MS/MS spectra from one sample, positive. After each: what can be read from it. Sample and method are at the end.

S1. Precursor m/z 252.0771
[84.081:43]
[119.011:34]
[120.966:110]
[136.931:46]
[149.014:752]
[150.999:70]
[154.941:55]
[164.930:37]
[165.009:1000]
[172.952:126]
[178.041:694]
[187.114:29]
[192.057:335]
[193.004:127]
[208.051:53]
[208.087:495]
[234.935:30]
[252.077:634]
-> Peaks explained: 208.087 C8H15N3NaS+, 178.041 C6H9N3NaS+, 165.009 C5H6N2NaOS+, 149.014 C5H6N2NaS+. [M+Na]+ of C9H15N3O2S; best candidate, uncertain: Ergothioneine, C[N+](C)(C)C(Cc1cnc([S-])[nH]1)C(=O)O. Class: Carboxylic acids and derivatives. (p = 0.50). RT 0.3 min.
Structure candidates for C9H15N3O2S [M+Na]+, most likely first: 50% Ergothioneine, C[N+](C)(C)C(Cc1cnc([S-])[nH]1)C(=O)O; 50% something else

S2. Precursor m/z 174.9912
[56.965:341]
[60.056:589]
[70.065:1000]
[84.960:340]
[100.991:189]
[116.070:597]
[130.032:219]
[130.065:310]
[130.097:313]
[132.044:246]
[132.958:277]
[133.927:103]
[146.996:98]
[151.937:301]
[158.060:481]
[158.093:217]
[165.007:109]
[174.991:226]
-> Probably not a sample metabolite as such: calcium adduct ion, CaC4H7O5+. A better scan would help confirm this. (p = 0.91). RT 0.4 min.

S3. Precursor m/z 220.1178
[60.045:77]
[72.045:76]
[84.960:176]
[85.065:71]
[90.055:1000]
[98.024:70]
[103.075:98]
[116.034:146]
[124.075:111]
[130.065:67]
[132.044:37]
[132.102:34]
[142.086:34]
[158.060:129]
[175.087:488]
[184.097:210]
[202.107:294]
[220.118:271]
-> [M+H]+ of C9H17NO5, probably pantothenic acid, CC(C)(CO)C(O)C(=O)NCCC(=O)O. Class: Organooxygen compounds. (p = 0.85). RT 0.5 min.
Structure candidates for C9H17NO5 [M+H]+, most likely first: 85% pantothenic acid, CC(C)(CO)C(O)C(=O)NCCC(=O)O; 15% something else

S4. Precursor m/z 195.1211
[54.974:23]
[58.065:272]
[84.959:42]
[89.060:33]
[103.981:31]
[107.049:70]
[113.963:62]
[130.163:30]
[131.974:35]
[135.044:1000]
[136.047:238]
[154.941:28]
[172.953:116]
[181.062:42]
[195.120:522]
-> [M]+ of C11H16NO2; best candidate, uncertain: (4-carboxyphenyl)methyl-trimethylazanium, C[N+](C)(C)Cc1ccc(C(=O)O)cc1. The selected precursor is its M+1 isotope peak. (p = 0.52). RT 0.6 min.

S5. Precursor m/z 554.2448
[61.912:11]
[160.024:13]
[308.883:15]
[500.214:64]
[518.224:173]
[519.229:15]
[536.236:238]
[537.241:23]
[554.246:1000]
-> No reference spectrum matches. No formula scored well. Mass differences fit 2 H2O to 518.224, 3 H2O to 500.214. RT 3.7 min.

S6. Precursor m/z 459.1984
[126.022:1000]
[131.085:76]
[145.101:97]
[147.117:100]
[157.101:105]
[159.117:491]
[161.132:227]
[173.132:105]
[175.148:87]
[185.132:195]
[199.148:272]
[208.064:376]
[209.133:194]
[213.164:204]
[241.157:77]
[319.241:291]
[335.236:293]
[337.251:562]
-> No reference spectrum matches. No formula scored well. Low-mass fragments fit 173.132 C13H17+, 161.132 C12H17+, 159.117 C12H15+, 157.101 C12H13+, 147.117 C11H15+, 145.101 C11H13+, 131.085 C10H11+. RT 4.0 min.

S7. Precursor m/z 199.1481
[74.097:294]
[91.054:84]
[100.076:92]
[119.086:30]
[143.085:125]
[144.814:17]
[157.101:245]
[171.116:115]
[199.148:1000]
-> Main product ions: 157.101 C12H13+, 143.085 C11H11+. The ion is C15H19+. (p = 1.00). RT 4.2 min.

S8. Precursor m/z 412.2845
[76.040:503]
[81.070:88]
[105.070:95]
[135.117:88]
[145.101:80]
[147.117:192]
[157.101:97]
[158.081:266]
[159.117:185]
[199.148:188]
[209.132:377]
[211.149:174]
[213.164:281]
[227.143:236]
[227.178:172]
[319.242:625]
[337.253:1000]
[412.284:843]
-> Peaks explained: 337.253 C24H33O+, 319.242 C24H31+, 76.040 C2H6NO2+. C26H38NO3+; most likely C26H41NO5 as [M+H-2H2O]+. No structure assigned. Class: Steroids and steroid derivatives. (p = 0.88). RT 4.5 min.

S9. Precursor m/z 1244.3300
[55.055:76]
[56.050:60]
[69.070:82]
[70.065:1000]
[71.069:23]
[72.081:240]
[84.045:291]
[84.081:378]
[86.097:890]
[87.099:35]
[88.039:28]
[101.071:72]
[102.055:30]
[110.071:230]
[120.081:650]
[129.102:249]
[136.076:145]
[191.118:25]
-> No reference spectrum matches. No formula scored well. Low-mass fragments fit 129.102 C6H13N2O+, 120.081 C8H10N+, 110.071 C5H8N3+, 86.097 C5H12N+, 84.081 C5H10N+, 84.045 C4H6NO+, 72.081 C4H10N+, 70.065 C4H8N+. RT 4.7 min.

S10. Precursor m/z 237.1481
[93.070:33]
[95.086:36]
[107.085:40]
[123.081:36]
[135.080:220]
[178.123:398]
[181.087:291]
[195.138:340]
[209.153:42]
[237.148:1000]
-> The ion is C14H21O3+. A better scan would help confirm this. RT 4.7 min.

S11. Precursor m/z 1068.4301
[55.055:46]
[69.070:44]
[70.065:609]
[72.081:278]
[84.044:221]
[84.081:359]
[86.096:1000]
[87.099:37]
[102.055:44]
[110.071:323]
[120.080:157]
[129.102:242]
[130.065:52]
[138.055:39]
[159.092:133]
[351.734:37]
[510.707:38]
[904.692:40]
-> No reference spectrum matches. No formula scored well. Low-mass fragments fit 129.102 C6H13N2O+, 120.080 C8H10N+, 110.071 C5H8N3+, 86.096 C5H12N+, 84.081 C5H10N+, 84.044 C4H6NO+, 72.081 C4H10N+, 70.065 C4H8N+. RT 5.2 min.

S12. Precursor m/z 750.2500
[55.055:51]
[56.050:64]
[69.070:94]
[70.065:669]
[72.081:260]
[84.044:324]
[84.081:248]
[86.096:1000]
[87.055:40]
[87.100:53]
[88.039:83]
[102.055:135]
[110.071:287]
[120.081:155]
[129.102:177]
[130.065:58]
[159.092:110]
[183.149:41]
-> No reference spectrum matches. No formula scored well. Low-mass fragments fit 129.102 C6H13N2O+, 120.081 C8H10N+, 110.071 C5H8N3+, 86.096 C5H12N+, 84.081 C5H10N+, 84.044 C4H6NO+, 72.081 C4H10N+, 70.065 C4H8N+. RT 5.2 min.

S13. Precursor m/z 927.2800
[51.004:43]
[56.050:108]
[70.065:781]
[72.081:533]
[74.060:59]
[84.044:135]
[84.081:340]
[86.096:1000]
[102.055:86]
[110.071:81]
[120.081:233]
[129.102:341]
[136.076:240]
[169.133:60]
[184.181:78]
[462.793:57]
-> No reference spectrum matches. No formula scored well. Low-mass fragments fit 136.076 C8H10NO+, 129.102 C6H13N2O+, 120.081 C8H10N+, 86.096 C5H12N+, 84.081 C5H10N+, 84.044 C4H6NO+, 72.081 C4H10N+, 70.065 C4H8N+. RT 5.4 min.

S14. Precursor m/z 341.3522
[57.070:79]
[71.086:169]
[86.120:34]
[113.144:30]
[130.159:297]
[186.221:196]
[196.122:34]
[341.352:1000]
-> [M+H]+ of C21H44N2O; a weak lead is 1-dodecyl-3-octylurea, CCCCCCCCCCCCNC(=O)NCCCCCCCC or something close to it. Class: Organic carbonic acids and derivatives. (p = 0.54). RT 8.6 min.
Structure candidates for C21H44N2O [M+H]+, most likely first: 54% 1-dodecyl-3-octylurea, CCCCCCCCCCCCNC(=O)NCCCCCCCC; 46% something else

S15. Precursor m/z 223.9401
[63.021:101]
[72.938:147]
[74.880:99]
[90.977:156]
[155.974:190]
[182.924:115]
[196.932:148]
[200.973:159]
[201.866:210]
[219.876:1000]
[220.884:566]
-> Reads as inorganic or metal-containing ion. (p = 0.65). RT 12.2 min.

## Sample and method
Organism: Mus musculus
Instrument: Q Exactive
Preparation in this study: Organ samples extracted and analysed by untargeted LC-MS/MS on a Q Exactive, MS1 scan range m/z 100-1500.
Sex: female
Material: blood
Study: ABX 3D Mouse Plates 22-28
Repository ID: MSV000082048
